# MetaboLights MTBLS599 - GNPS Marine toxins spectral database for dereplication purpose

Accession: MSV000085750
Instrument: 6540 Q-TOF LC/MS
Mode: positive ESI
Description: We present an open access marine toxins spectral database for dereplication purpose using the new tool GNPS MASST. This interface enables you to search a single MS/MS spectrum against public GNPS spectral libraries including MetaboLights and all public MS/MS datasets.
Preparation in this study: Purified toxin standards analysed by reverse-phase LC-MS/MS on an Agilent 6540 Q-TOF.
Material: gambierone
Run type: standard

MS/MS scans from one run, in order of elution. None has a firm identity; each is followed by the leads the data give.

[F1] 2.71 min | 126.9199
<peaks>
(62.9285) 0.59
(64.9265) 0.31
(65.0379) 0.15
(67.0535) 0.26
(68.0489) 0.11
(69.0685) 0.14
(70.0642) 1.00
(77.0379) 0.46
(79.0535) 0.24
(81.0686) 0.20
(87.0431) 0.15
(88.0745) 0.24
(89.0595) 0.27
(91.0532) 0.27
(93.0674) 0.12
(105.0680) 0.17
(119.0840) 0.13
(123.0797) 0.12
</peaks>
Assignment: Reads as inorganic or metal-containing ion. This scan alone may not settle the call.

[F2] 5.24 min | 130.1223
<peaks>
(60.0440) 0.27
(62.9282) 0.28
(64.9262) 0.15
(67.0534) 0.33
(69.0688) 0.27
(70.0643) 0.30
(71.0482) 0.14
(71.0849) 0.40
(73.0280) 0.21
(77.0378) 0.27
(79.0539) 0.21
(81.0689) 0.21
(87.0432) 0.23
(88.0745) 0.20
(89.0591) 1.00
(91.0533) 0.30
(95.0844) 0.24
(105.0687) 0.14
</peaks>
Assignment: Best ion formula, uncertain: C7H16NO+. Some main peaks are unassigned, so the spectrum may be mixed.

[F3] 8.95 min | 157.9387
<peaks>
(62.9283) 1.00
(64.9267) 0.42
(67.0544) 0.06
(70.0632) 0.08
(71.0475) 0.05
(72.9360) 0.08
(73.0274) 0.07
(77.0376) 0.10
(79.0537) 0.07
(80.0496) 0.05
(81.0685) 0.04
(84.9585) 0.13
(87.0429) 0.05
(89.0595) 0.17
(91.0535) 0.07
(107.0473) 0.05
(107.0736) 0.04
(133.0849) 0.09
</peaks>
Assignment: Reads as inorganic or metal-containing ion.

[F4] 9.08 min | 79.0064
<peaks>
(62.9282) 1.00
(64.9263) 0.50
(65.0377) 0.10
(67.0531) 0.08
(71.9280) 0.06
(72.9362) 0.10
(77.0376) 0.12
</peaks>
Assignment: Reads as inorganic or metal-containing ion.

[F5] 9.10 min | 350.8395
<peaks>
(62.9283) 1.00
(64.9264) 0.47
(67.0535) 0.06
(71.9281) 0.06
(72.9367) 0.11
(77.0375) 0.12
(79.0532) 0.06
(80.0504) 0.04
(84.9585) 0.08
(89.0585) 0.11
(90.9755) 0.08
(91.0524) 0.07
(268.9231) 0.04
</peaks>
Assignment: Reads as inorganic or metal-containing ion.

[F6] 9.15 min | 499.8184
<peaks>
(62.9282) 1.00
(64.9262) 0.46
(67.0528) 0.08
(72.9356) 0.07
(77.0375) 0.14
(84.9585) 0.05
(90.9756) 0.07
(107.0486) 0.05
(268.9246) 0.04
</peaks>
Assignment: Reads as inorganic or metal-containing ion.

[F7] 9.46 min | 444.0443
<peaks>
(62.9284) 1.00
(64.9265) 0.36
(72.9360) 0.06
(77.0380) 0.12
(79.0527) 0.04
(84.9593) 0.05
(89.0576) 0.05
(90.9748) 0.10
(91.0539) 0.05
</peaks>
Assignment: Reads as inorganic or metal-containing ion.

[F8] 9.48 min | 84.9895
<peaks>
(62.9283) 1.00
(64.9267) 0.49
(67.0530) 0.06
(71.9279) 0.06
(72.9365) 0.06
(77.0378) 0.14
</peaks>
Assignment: Reads as inorganic or metal-containing ion.

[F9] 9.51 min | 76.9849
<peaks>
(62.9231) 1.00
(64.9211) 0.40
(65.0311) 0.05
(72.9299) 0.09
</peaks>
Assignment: Reads as inorganic or metal-containing ion.

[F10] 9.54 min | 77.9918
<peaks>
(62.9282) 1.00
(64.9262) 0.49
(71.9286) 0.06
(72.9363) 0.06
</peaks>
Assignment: Reads as inorganic or metal-containing ion.

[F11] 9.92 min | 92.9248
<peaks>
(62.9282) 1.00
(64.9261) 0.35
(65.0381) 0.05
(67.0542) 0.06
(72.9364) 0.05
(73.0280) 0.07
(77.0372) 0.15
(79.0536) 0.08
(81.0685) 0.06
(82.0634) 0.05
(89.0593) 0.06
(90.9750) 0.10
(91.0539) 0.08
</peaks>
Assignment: Reads as inorganic or metal-containing ion.
